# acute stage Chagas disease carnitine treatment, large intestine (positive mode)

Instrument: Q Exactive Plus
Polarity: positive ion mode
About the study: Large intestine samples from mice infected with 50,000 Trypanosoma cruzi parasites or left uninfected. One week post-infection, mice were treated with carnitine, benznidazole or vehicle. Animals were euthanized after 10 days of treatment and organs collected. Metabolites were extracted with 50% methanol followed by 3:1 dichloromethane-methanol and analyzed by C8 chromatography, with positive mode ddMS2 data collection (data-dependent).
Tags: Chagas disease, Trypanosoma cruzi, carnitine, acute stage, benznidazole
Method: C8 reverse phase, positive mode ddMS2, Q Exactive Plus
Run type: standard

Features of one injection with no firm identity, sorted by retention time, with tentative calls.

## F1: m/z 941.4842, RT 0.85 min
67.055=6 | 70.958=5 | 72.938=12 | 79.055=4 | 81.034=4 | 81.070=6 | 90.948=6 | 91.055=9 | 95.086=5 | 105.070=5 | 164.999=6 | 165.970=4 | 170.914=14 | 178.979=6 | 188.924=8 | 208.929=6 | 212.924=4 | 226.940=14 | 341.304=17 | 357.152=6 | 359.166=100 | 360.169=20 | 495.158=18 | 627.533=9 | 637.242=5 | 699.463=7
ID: Fragments with one fitting formula: 105.070 C8H9+, 95.086 C7H11+, 91.055 C7H7+, 81.070 C6H9+, 67.055 C5H7+.

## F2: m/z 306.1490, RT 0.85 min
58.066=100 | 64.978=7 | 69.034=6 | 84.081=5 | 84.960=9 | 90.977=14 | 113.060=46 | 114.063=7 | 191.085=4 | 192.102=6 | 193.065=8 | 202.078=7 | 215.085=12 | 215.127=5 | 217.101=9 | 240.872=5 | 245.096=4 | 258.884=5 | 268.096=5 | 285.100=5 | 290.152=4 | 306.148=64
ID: Neutral losses: C3H9NO2 to 215.085. Candidate ion formulas, none certain: C20H20NO2+ (score 0.90, explains 52%). The first would be C20H19NO2 as [M+H]+. Under C20H20NO2+: fragments: 245.096 C18H13O+, 215.085 C17H11+, 193.065 C14H9O+, 192.102 C11H14NO2+, 113.060 C6H9O2+, 84.081 C5H10N+, 69.034 C4H5O+, 58.066 C3H8N+.

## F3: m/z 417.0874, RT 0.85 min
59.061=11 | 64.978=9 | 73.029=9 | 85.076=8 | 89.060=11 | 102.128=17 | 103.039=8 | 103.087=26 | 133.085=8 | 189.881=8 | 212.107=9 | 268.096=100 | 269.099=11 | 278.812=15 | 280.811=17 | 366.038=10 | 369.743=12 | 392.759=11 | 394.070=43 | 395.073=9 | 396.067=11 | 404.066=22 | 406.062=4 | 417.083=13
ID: Fragments with one fitting formula: 103.087 C4H11N2O+, 103.039 C4H7O3+, 102.128 C6H16N+, 89.060 C4H9O2+, 85.076 C4H9N2+, 73.029 C3H5O2+, 59.061 C2H7N2+.

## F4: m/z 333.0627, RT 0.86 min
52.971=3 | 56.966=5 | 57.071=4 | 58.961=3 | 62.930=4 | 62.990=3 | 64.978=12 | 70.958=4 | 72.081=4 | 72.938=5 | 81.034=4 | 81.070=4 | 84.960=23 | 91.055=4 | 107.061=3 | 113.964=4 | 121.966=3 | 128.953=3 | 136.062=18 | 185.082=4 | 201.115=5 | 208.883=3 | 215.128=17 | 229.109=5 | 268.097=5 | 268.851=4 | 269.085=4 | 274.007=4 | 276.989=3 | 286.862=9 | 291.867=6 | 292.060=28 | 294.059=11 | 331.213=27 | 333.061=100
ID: Fragments with one fitting formula: 107.061 C6H7N2+, 91.055 C7H7+, 81.070 C6H9+, 81.034 C5H5O+, 72.081 C4H10N+, 57.071 C4H9+.

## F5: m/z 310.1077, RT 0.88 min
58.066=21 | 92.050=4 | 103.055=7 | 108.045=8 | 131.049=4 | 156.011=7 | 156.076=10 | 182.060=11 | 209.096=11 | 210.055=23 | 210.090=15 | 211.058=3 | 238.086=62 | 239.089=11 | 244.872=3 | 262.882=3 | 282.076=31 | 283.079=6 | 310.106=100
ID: Candidate ion formulas, none certain: C18H16NO4+ (score 0.82, explains 65%). Under C18H16NO4+: fragments: 282.076 C16H12NO4+, 238.086 C15H12NO2+, 210.055 C13H8NO2+, 209.096 C15H13O+, 182.060 C12H8NO+, 131.049 C9H7O+, 108.045 C6H6NO+, 103.055 C8H7+, 92.050 C6H6N+, 58.066 C3H8N+.

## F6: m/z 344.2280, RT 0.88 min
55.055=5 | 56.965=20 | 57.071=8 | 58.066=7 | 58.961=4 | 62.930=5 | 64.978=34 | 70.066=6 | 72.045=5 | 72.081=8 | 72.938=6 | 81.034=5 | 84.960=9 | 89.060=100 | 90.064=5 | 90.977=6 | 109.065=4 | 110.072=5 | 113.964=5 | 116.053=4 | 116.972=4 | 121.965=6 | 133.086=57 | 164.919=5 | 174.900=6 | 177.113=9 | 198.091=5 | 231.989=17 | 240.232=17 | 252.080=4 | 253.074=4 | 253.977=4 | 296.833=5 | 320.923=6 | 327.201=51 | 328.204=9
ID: Tentatively heptaethylene glycol, OCCOCCOCCOCCOCCOCCOCCO (C14H30O8, [M+NH4]+).
Peak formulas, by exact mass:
  m/z 327.201 C14H31O8+ (NH3 lost)
  m/z 177.113 C8H17O4+
  m/z 133.086 C6H13O3+
  m/z 109.065 C7H9O+
  m/z 89.060 C4H9O2+
  m/z 81.034 C5H5O+
  m/z 57.071 C4H9+
  m/z 55.055 C4H7+
Chance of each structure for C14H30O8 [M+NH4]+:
  heptaethylene glycol, OCCOCCOCCOCCOCCOCCOCCO: 58%
  something else: 42%

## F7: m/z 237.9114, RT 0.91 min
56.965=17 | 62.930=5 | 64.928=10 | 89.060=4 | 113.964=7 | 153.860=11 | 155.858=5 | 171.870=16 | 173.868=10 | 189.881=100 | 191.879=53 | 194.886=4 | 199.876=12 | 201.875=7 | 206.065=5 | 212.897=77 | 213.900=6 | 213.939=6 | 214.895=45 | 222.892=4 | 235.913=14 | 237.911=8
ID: Likely inorganic or metal-containing ion.

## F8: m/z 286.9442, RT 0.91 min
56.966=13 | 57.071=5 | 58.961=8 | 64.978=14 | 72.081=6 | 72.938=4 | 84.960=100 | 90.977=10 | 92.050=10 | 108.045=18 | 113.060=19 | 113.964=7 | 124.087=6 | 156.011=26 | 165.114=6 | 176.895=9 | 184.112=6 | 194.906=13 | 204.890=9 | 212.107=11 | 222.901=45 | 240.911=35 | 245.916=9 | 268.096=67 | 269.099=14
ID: Likely inorganic or metal-containing ion.

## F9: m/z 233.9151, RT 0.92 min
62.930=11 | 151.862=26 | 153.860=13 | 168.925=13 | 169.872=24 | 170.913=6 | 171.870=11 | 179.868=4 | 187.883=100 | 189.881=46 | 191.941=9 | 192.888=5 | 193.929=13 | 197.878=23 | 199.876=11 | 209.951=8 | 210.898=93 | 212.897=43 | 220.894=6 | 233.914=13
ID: Likely inorganic or metal-containing ion.

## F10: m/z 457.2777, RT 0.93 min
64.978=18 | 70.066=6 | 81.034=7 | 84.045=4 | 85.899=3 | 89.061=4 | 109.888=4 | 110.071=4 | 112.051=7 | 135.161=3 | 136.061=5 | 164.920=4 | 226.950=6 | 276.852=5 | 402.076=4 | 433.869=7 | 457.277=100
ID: Fragments with one fitting formula: 112.051 C4H6N3O+, 110.071 C5H8N3+, 89.061 C4H9O2+, 84.045 C4H6NO+, 81.034 C5H5O+, 70.066 C4H8N+.

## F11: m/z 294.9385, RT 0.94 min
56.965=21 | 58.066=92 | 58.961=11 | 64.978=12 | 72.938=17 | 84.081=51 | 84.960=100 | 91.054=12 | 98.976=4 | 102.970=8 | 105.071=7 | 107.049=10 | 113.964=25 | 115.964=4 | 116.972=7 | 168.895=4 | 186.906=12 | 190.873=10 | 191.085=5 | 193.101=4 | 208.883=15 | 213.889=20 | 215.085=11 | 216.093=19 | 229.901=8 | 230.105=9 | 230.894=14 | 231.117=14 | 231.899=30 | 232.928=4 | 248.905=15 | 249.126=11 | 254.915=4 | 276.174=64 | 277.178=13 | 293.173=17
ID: Fragments with one fitting formula: 91.054 C7H7+, 84.081 C5H10N+, 58.066 C3H8N+.

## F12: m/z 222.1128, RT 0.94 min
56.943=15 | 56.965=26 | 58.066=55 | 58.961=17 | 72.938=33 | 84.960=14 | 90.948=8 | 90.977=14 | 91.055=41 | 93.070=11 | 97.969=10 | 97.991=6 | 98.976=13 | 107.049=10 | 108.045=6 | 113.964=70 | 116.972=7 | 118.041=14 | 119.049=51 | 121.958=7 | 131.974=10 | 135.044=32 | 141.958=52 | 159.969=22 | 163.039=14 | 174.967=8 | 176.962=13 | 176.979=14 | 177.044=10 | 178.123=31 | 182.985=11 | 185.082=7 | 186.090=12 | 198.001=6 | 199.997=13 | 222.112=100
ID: Likely formula C12H15NO3 ([M+H]+, ion C12H16NO3+).

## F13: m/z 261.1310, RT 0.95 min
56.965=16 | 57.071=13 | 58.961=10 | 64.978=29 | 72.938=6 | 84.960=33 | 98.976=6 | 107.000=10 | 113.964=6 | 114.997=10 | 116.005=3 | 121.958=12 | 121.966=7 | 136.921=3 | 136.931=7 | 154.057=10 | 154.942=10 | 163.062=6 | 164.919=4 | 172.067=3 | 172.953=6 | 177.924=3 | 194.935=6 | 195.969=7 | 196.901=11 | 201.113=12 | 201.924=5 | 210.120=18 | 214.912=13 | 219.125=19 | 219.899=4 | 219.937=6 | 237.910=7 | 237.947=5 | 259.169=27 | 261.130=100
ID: Fragments with one fitting formula: 57.071 C4H9+.

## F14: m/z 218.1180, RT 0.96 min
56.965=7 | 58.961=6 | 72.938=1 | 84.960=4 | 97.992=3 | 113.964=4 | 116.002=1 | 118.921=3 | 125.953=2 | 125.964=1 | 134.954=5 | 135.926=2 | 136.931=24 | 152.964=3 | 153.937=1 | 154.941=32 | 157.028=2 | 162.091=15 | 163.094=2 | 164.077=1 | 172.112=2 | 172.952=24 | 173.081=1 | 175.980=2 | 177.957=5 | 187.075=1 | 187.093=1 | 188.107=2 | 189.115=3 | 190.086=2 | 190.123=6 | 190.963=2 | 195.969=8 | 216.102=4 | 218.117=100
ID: Tentative composition C13H16NO2+.

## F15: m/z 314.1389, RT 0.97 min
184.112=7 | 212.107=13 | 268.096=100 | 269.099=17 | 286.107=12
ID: Composition C18H20NO4+; not identified further.

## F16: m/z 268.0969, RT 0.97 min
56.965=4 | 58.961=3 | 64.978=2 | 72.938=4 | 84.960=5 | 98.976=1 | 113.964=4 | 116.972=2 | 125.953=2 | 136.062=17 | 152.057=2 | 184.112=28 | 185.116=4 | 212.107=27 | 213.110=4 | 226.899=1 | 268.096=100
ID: Tentative composition C16H14NO3+. May be an in-source fragment.
Peak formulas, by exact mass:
  m/z 268.096 C16H14NO3+ precursor
  m/z 212.107 C14H14NO+ (C2O2 lost)
  m/z 184.112 C13H14N+ (C3O3 lost)
